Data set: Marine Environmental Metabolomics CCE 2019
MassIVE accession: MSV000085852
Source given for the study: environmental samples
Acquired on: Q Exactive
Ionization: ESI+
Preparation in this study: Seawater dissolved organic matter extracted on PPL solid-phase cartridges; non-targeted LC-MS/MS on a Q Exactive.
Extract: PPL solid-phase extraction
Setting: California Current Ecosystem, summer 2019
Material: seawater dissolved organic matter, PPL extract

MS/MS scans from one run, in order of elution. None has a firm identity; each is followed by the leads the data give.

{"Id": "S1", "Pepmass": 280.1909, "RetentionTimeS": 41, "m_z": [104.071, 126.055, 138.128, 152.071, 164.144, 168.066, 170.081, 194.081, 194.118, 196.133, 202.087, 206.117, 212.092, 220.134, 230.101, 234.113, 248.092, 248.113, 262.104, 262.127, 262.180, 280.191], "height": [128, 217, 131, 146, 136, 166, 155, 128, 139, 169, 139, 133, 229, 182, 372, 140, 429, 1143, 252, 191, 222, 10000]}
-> Best ion formula, uncertain: C16H26NO3+. Another ion of the same compound would help confirm this.

{"Id": "S2", "Pepmass": 334.2018, "ChargeState": "1+", "RetentionTimeS": 42, "m_z": [84.045, 95.050, 110.061, 111.045, 126.055, 128.071, 138.055, 164.144, 176.144, 179.034, 182.118, 206.050, 253.071, 256.135, 281.102, 290.213, 302.116, 302.147, 316.122, 316.156, 316.193, 334.202], "height": [84, 73, 67, 91, 75, 84, 69, 108, 117, 170, 74, 232, 68, 103, 81, 84, 88, 78, 97, 301, 176, 10000], "assignment": ["C4H6NO+", "C6H7O+", "C6H8NO+", "C6H7O2+", "C6H8NO2+", "C6H10NO2+", "C7H8NO2+", "C11H18N+", "C12H18N+", "C9H7O4+", "C10H16NO2+", "", "", "C16H18NO2+ (C3H10O2 lost)", "", "C18H28NO2+ (CO2 lost)", "", "", "", "", "C19H26NO3+ (H2O lost)", "C19H28NO4+ (precursor)"]}
-> Best ion formula, uncertain: C19H28NO4+. A better scan would help confirm this. Estimated probability 0.83.

{"Id": "S3", "Pepmass": 338.1966, "ChargeState": "1+", "RetentionTimeS": 42, "m_z": [84.045, 87.045, 88.076, 98.061, 102.056, 111.045, 112.076, 116.071, 121.029, 126.055, 130.087, 144.102, 160.097, 174.112, 288.108, 288.145, 306.117, 306.155, 320.112, 321.108, 321.142, 338.196], "height": [254, 404, 298, 349, 225, 219, 291, 363, 226, 292, 809, 390, 714, 428, 241, 337, 241, 1317, 294, 397, 232, 10000], "assignment": ["C4H6NO+", "C4H7O2+", "C4H10NO+", "C5H8NO+", "C4H8NO2+", "C6H7O2+", "C6H10NO+", "C5H10NO2+", "C7H5O2+", "C6H8NO2+", "C6H12NO2+", "C7H14NO2+", "C7H14NO3+", "C8H16NO3+", "", "", "", "", "", "", "", "C18H28NO5+ (precursor)"]}
-> Best ion formula, uncertain: C18H28NO5+. Another ion of the same compound would help confirm this. Estimated probability 0.83.
